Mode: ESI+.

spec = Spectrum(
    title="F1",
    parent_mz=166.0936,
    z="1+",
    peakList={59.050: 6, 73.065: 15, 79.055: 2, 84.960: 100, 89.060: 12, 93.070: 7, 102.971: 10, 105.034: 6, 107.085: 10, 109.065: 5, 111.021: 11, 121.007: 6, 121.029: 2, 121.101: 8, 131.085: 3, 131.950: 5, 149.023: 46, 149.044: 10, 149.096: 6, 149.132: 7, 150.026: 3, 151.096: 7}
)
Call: Low-mass fragments fit 89.060 C4H9O2+, 73.065 C4H9O+. tR 279 s.

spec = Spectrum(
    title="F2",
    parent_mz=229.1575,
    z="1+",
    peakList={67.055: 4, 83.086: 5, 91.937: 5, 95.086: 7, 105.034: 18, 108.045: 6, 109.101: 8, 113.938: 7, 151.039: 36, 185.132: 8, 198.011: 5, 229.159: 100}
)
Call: The ion is C16H21O+. A better scan would help confirm this. tR 580 s.

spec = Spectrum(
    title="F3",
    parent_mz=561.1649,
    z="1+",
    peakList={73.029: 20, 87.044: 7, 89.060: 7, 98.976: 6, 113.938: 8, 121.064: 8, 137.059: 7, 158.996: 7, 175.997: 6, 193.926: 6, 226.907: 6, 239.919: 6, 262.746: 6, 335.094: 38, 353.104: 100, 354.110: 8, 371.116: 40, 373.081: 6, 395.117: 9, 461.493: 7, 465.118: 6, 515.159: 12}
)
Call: Low-mass fragments fit 89.060 C4H9O2+, 87.044 C4H7O2+, 73.029 C3H5O2+. tR 473 s.

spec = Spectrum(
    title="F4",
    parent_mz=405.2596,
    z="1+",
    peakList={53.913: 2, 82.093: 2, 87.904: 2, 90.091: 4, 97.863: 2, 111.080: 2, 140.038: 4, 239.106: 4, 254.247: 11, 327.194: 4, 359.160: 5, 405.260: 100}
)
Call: Low-mass fragments fit 111.080 C7H11O+, 90.091 C4H12NO+. tR 578 s.

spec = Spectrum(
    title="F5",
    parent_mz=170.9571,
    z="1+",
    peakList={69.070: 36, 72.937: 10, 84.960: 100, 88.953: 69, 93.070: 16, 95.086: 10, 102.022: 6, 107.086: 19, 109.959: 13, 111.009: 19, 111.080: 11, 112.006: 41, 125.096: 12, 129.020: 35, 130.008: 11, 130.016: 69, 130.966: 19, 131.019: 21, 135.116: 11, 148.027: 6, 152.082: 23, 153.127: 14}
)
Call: Unassigned. tR 78 s.

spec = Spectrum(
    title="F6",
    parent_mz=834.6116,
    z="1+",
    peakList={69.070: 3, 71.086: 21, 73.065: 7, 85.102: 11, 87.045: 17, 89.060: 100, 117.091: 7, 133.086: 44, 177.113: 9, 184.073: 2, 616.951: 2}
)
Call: Likely formula C41H84O15 ([M+NH4]+, ion C41H88NO15+). Likely class: Organooxygen compounds. tR 588 s.
Chance of each structure for C41H84O15 [M+NH4]+: CCCCCCCCCCCCCOCCOCCOCCOCCOCCOCCOCCOCCOCCOCCOCCOCCOCCOCCO (28%); CC(C)CCCCCCCCCCOCCOCCOCCOCCOCCOCCOCCOCCOCCOCCOCCOCCOCCOCCO (6%); something else (66%)

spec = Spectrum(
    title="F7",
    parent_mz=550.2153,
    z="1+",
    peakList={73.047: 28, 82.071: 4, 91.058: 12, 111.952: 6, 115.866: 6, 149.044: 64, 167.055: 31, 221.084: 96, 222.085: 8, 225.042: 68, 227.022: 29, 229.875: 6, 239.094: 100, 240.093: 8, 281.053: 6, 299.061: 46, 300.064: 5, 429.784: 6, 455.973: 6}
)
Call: Reads as siloxane background ion. tR 438 s.

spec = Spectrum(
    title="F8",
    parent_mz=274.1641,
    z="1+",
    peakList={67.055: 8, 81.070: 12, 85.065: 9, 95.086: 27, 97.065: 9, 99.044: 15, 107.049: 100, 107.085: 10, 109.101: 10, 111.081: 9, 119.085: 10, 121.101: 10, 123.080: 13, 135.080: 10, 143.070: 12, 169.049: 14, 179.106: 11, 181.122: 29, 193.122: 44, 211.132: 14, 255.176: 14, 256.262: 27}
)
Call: Ion formula probably C13H24NO5+. tR 478 s.

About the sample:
The study covers: Bacteria, Fungi
Instrument: Q Exactive Plus
Preparation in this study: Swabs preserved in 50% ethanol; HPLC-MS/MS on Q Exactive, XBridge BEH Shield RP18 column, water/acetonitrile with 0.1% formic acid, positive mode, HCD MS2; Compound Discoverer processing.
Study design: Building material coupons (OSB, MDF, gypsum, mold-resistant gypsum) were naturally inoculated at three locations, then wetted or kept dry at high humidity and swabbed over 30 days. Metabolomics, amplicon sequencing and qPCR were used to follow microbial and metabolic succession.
Material: building material coupon swab
Setting: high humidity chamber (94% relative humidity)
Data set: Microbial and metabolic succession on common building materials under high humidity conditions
Keywords: metabolomics, built environment
Accession: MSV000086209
